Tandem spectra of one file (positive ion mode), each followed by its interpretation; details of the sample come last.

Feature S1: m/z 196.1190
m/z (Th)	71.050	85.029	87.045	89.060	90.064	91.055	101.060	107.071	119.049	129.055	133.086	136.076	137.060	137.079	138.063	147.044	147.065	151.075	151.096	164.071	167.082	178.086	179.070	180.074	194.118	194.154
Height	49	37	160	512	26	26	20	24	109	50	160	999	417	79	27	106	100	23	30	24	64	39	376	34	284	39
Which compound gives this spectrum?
Ion C7H18NO5+, likely [M+NH4]+ of C7H14O5; structure open. Much of the strong signal is not assigned to this ion. Elutes at 2.5 min.

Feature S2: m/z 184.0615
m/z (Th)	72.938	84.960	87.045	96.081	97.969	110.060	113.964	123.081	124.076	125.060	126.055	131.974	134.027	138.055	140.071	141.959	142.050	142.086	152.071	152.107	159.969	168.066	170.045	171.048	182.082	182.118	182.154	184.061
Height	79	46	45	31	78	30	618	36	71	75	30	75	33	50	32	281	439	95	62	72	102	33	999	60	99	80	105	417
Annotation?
Ion C8H10NO4+, likely [M+H]+ of C8H9NO4; structure open. Elutes at 2.5 min.
Peak formulas, by exact mass: m/z 184.061 C8H10NO4+ (precursor); m/z 170.045 C7H8NO4+ (CH2 lost); m/z 142.050 C6H8NO3+ (C2H2O lost); m/z 138.055 C7H8NO2+ (CH2O2 lost); m/z 125.060 C7H9O2+ (CHNO2 lost); m/z 87.045 C4H7O2+ (C4H3NO2 lost)

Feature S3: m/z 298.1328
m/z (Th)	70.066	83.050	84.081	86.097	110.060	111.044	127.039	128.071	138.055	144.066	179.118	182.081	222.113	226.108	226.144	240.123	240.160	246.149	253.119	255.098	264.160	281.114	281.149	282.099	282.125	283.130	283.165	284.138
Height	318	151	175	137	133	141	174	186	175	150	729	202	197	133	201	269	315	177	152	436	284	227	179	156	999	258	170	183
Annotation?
Low-mass fragments fit 86.097 C5H12N+, 84.081 C5H10N+, 83.050 C5H7O+, 70.066 C4H8N+. Elutes at 2.5 min.

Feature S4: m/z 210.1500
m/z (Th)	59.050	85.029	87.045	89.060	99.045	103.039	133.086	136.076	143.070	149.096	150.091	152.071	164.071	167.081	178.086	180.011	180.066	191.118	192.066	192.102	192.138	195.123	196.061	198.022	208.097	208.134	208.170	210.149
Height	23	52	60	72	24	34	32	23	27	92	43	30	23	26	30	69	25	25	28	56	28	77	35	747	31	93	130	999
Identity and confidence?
Best ion formula, uncertain: C12H20NO2+. Elutes at 2.5 min.

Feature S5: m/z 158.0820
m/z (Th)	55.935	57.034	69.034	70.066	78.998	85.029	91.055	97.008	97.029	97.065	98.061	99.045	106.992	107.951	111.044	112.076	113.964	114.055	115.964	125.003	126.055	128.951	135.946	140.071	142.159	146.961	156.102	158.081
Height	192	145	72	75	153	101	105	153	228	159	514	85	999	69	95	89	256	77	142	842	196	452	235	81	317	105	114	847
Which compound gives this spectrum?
Ion C7H12NO3+, likely [M+H]+ of C7H11NO3; structure open. Much of the strong signal is not assigned to this ion. Elutes at 2.4 min.

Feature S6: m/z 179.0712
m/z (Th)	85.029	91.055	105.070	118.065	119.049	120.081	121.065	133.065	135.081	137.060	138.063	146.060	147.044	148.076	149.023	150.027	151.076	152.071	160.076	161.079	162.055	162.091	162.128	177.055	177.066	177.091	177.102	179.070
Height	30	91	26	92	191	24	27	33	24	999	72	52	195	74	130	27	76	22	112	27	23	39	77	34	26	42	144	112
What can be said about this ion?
Ion C10H11O3+, likely [M+H]+ of C10H10O3; structure open. Elutes at 2.5 min.
Peak formulas, by exact mass: m/z 179.070 C10H11O3+ (precursor); m/z 151.076 C9H11O2+ (CO lost); m/z 149.023 C8H5O3+ (C2H6 lost); m/z 147.044 C9H7O2+ (CH4O lost); m/z 137.060 C8H9O2+ (C2H2O lost); m/z 119.049 C8H7O+ (C2H4O2 lost); m/z 91.055 C7H7+ (C3H4O3 lost)

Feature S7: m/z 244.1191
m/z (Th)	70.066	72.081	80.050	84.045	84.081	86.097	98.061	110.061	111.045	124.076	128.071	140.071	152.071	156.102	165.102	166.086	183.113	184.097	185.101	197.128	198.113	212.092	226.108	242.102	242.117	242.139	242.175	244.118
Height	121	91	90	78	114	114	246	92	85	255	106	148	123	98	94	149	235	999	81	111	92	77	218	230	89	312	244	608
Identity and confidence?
Best ion formula, uncertain: C11H18NO5+. Elutes at 2.4 min.
Peak formulas, by exact mass: m/z 244.118 C11H18NO5+ (precursor); m/z 226.108 C11H16NO4+ (H2O lost); m/z 212.092 C10H14NO4+ (CH4O lost); m/z 198.113 C10H16NO3+ (CH2O2 lost); m/z 184.097 C9H14NO3+ (C2H4O2 lost); m/z 166.086 C9H12NO2+ (C2H6O3 lost); m/z 156.102 C8H14NO2+ (C3H4O3 lost); m/z 152.071 C8H10NO2+ (C3H8O3 lost); m/z 140.071 C7H10NO2+; m/z 128.071 C6H10NO2+; m/z 124.076 C7H10NO+; m/z 111.045 C6H7O2+; m/z 110.061 C6H8NO+; m/z 98.061 C5H8NO+; m/z 86.097 C5H12N+; m/z 84.081 C5H10N+; m/z 84.045 C4H6NO+; m/z 80.050 C5H6N+; m/z 72.081 C4H10N+; m/z 70.066 C4H8N+

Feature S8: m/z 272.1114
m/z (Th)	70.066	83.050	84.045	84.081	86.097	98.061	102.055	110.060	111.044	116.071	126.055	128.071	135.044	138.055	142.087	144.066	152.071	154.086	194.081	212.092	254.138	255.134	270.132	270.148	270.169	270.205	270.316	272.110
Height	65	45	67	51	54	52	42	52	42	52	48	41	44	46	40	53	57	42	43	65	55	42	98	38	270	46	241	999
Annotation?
Ion C10H19NNaO6+, likely [M+Na]+ of C10H19NO6; structure open. Class: Organooxygen compounds. This ion alone may not settle the call. Elutes at 2.4 min.
Peak formulas, by exact mass: m/z 272.110 C10H19NNaO6+ (precursor); m/z 212.092 C10H14NO4+ (H5NaO2 lost); m/z 194.081 C10H12NO3+ (H7NaO3 lost); m/z 154.086 C8H12NO2+; m/z 152.071 C8H10NO2+; m/z 144.066 C6H10NO3+; m/z 142.087 C7H12NO2+; m/z 138.055 C7H8NO2+; m/z 135.044 C8H7O2+; m/z 128.071 C6H10NO2+; m/z 126.055 C6H8NO2+; m/z 116.071 C5H10NO2+; m/z 111.044 C6H7O2+; m/z 110.060 C6H8NO+; m/z 102.055 C4H8NO2+; m/z 98.061 C5H8NO+; m/z 86.097 C5H12N+; m/z 84.081 C5H10N+; m/z 84.045 C4H6NO+; m/z 83.050 C5H7O+; m/z 70.066 C4H8N+

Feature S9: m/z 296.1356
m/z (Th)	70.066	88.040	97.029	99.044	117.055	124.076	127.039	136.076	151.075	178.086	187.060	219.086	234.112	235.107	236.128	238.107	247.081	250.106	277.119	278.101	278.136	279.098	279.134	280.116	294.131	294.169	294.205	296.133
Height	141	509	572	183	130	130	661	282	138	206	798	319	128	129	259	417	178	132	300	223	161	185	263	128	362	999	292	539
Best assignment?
Low-mass fragments fit 117.055 C5H9O3+, 99.044 C5H7O2+, 97.029 C5H5O2+, 88.040 C3H6NO2+, 70.066 C4H8N+. Elutes at 2.5 min.

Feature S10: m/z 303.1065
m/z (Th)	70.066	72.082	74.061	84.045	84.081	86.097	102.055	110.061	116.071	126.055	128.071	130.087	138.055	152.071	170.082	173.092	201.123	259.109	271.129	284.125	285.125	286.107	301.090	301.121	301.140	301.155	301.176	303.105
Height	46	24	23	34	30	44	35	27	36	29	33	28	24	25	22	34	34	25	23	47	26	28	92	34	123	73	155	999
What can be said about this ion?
Low-mass fragments fit 173.092 C7H13N2O3+, 116.071 C5H10NO2+, 110.061 C6H8NO+, 102.055 C4H8NO2+, 86.097 C5H12N+, 84.081 C5H10N+, 84.045 C4H6NO+, 74.061 C3H8NO+, 72.082 C4H10N+, 70.066 C4H8N+. Elutes at 2.5 min.

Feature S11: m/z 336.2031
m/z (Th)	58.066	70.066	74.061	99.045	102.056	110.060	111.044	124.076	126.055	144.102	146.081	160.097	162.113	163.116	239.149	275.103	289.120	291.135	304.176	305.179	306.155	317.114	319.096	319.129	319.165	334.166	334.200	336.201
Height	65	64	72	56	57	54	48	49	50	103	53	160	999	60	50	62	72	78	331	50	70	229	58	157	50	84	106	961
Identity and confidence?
Losses from the precursor: CH4O to 304.176. Low-mass fragments fit 146.081 C6H12NO3+, 110.060 C6H8NO+, 102.056 C4H8NO2+, 99.045 C5H7O2+, 74.061 C3H8NO+, 70.066 C4H8N+, 58.066 C3H8N+. Ranked ion formulas (unconfirmed): C15H30NO7+ (score 0.27, explains 59%). Elutes at 2.5 min.

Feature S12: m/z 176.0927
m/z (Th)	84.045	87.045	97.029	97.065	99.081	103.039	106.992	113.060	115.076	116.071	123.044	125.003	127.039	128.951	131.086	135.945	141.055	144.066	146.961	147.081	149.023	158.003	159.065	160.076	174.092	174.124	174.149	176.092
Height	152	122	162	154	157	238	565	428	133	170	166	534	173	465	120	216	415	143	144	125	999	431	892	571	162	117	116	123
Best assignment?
Best ion formula, uncertain: C7H14NO4+. Elutes at 2.5 min.

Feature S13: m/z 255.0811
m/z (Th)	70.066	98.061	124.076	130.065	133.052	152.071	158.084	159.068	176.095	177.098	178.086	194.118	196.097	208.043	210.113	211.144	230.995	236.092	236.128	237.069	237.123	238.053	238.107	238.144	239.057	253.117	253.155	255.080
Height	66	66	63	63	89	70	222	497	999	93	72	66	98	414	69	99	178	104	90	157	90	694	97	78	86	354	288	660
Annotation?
Ion C11H15N2O3S+, likely [M+H]+ of C11H14N2O3S; structure open. Elutes at 2.5 min.
Peak formulas, by exact mass: m/z 255.080 C11H15N2O3S+ (precursor); m/z 238.053 C11H12NO3S+ (NH3 lost); m/z 237.069 C11H13N2O2S+ (H2O lost); m/z 208.043 C10H10NO2S+ (CH5NO lost); m/z 196.097 C10H14NO3+ (CHNS lost); m/z 178.086 C10H12NO2+ (CH3NOS lost); m/z 176.095 C10H12N2O+•; m/z 159.068 C10H9NO+•; m/z 158.084 C10H10N2+•; m/z 152.071 C8H10NO2+; m/z 130.065 C9H8N+; m/z 124.076 C7H10NO+; m/z 98.061 C5H8NO+; m/z 70.066 C4H8N+

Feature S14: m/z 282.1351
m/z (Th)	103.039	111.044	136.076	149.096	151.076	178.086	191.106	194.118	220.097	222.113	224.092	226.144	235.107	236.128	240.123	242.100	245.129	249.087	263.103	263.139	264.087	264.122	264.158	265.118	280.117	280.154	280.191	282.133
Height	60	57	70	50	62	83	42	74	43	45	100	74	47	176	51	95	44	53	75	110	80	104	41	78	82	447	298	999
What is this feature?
Ion C14H20NO5+, likely [M+H]+ of C14H19NO5; structure open. Elutes at 2.5 min.

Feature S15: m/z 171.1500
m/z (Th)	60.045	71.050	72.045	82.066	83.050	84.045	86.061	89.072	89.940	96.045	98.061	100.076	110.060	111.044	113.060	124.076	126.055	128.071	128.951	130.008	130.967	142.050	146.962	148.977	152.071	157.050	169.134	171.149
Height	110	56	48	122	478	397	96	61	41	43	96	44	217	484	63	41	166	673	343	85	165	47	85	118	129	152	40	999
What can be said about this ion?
Best ion formula, uncertain: C9H19N2O+. Elutes at 2.5 min.

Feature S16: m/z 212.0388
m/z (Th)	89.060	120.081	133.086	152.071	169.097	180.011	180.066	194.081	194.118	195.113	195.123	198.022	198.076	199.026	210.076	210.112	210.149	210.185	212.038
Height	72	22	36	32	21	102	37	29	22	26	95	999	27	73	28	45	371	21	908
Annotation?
Best ion formula, uncertain: C9H10NO3S+. Elutes at 2.5 min.
Peak formulas, by exact mass: m/z 212.038 C9H10NO3S+ (precursor); m/z 198.022 C8H8NO3S+ (CH2 lost); m/z 180.011 C8H6NO2S+ (CH4O lost)

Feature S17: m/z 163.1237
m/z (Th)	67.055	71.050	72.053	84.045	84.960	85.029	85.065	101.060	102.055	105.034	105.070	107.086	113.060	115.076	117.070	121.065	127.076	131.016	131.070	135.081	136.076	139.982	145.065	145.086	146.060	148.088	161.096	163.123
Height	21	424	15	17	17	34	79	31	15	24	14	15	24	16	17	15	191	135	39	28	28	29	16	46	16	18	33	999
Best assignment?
Best ion formula, uncertain: C10H15N2+. This spectrum alone may not be enough to confirm it. Elutes at 2.5 min.

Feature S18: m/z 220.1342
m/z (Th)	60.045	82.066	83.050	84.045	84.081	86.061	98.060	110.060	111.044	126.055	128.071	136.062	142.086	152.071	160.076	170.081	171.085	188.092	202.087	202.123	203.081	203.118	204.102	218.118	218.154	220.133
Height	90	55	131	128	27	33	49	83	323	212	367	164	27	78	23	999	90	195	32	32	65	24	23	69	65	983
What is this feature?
Ion C13H18NO2+, likely [M+H]+ of C13H17NO2; structure open. Elutes at 2.5 min.

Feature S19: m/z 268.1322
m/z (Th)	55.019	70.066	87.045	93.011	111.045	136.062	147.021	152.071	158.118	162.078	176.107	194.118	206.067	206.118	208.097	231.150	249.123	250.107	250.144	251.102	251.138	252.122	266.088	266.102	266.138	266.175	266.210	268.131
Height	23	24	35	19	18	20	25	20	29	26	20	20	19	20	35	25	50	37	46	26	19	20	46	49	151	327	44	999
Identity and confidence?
Low-mass fragments fit 111.045 C6H7O2+, 87.045 C4H7O2+, 70.066 C4H8N+, 55.019 C3H3O+. Elutes at 2.5 min.

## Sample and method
Listed for the study as a whole: Synechococcus, environmental samples
Acquired on: Q Exactive HF-X
Preparation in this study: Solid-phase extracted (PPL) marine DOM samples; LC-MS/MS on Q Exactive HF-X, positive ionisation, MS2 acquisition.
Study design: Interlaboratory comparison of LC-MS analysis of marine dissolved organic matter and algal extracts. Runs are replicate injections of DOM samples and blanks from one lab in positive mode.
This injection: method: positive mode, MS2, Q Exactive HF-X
Dataset: DOM Interlab-LCMS 2021 - lab 18
Repository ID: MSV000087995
